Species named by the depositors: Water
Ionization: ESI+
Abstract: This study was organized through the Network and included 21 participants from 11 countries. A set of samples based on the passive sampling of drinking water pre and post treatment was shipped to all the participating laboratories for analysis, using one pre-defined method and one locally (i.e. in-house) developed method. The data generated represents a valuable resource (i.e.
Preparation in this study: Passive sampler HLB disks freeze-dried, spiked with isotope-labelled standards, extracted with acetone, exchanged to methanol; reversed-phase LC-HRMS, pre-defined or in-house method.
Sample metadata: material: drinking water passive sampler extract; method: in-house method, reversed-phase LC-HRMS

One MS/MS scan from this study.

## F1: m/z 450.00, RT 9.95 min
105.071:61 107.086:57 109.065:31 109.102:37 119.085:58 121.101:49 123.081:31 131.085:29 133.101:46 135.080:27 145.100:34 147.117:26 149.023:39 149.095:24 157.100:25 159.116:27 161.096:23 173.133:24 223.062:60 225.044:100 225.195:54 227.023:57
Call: Low-mass fragments fit 173.133 C13H17+, 147.117 C11H15+, 119.085 C9H11+, 109.102 C8H13+, 109.065 C7H9O+, 107.086 C8H11+. No confident formula. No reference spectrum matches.
